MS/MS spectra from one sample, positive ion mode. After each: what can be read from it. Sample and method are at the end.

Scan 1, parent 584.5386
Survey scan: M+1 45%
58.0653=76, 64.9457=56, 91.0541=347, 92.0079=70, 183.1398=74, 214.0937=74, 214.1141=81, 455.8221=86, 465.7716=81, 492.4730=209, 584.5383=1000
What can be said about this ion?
By mass alone: 91.0541 C7H7+, 58.0653 C3H8N+. RT = 15.7 min Collision energy 30.

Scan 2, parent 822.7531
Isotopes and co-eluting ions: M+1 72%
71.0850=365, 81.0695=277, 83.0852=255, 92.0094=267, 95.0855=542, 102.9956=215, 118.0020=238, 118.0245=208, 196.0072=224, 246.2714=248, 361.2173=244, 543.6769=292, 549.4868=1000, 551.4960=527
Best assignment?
Ion C51H100NO6+, likely [M+NH4]+ of C51H96O6; structure open. This scan alone may not settle the call. Confidence 0.76. RT = 15.7 min Collision energy 30.
Peak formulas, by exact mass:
- 71.0850 C5H11+
- 81.0695 C6H9+
- 83.0852 C6H11+
- 95.0855 C7H11+
- 549.4868 C35H65O4+

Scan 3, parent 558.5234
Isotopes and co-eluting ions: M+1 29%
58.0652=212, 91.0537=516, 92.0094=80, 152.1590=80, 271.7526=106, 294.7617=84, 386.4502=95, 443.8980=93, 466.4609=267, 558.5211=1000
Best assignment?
Best ion formula, uncertain: C37H68NO2+. Confidence 0.74. RT = 16.0 min Collision energy 30.
Peak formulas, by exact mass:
- 58.0652 C3H8N+
- 91.0537 C7H7+
- 466.4609 C30H60NO2+ (loss of C7H8)
- 558.5211 precursor
Candidates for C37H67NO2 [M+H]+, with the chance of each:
- benzyl N-nonacosylcarbamate, CCCCCCCCCCCCCCCCCCCCCCCCCCCCCNC(=O)OCc1ccccc1 0.28
- other 0.72

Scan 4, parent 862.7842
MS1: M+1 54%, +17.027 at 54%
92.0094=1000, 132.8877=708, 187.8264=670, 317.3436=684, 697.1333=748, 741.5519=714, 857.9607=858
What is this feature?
Best ion formula, uncertain: C54H104NO6+. Much of the strong signal is not assigned to this ion. RT = 16.3 min Collision energy 30.

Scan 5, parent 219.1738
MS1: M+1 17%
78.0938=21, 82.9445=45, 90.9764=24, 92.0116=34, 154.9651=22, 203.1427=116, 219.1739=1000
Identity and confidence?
Best ion formula, uncertain: C15H23O+. Possibly formed in the source. RT = 16.4 min Collision energy 30.

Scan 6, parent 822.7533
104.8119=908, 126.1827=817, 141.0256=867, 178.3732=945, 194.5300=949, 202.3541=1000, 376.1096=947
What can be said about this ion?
Composition C51H100NO6+; not identified further. This scan alone may not settle the call. Much of the strong signal is not assigned to this ion. The spectrum may be mixed. RT = 16.5 min Collision energy 30.

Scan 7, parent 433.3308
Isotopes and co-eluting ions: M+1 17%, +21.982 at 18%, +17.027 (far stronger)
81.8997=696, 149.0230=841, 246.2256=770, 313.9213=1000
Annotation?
Best ion formula, uncertain: C27H45O4+. Much of the strong signal is not assigned to this ion. RT = 16.5 min Collision energy 30.

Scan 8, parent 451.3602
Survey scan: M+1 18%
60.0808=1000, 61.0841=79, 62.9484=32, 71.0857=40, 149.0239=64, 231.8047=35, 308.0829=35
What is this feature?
Composition C27H48NO4+; not identified further. The selected precursor is its M+1 isotope peak. Confidence 0.93. RT = 16.6 min Collision energy 30.

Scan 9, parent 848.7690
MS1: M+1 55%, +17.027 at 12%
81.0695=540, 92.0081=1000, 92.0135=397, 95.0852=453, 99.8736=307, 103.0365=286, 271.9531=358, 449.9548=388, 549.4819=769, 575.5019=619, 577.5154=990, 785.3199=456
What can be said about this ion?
Composition C53H102NO6+; not identified further. Much of the strong signal is not assigned to this ion. RT = 16.7 min Collision energy 30.

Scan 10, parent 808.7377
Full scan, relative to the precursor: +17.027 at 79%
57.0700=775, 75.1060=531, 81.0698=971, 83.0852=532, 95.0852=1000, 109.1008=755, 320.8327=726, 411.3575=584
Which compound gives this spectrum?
Best ion formula, uncertain: C50H98NO6+. RT = 16.8 min Collision energy 30.
Peak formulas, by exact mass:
- 57.0700 C4H9+
- 81.0698 C6H9+
- 83.0852 C6H11+
- 95.0852 C7H11+
- 109.1008 C8H13+

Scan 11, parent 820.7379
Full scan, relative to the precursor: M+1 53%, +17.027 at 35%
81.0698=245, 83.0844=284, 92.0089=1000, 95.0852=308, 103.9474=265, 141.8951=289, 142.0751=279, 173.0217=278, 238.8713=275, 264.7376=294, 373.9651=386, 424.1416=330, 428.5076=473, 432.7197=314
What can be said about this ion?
Best ion formula, uncertain: C51H98NO6+. Much of the strong signal is not assigned to this ion. RT = 16.9 min Collision energy 30.

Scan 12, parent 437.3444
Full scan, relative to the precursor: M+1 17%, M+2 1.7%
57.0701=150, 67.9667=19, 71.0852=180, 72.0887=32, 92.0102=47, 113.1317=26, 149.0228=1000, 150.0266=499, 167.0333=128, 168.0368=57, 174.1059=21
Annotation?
Ion C26H46NO4+, likely [M+NH4]+ of C26H42O4; structure open. Class: Benzene and substituted derivatives. The selected precursor is its M+1 isotope peak. Confidence 0.87. RT = 17.3 min Collision energy 30.

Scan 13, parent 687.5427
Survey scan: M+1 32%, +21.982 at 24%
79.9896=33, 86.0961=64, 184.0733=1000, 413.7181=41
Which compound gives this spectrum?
Probably SM 33:2;O2, C38H75N2O6P, as [M+H]+. Confidence 0.85. RT = 17.6 min Collision energy 30.
Peak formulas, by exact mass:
- 86.0961 C5H12N+
- 184.0733 C5H15NO4P+

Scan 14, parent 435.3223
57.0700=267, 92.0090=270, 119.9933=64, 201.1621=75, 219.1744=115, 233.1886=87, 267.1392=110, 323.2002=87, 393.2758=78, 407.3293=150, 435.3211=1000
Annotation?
Losses from the precursor: C3H6 to 393.2758. By mass alone: 57.0700 C4H9+. RT = 17.9 min Collision energy 30.

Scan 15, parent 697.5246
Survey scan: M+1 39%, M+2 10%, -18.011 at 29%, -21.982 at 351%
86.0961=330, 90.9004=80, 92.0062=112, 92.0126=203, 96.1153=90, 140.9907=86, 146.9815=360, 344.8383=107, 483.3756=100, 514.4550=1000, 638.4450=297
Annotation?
Composition C37H75N2NaO6P+; not identified further. This scan alone may not settle the call. RT = 18.1 min Collision energy 30.

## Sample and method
Source: Mus musculus
MS platform: Thermo Q Exactive Orbitrap
Sample metadata: genotype: wild type; strain: 3T3-L1; treatment: even-chain fatty acid mix (FA 16:0, FA 16:1(9Z)); time: 96 h; material: differentiated adipocytes (cultured cells); dose: 100 uM
Dataset: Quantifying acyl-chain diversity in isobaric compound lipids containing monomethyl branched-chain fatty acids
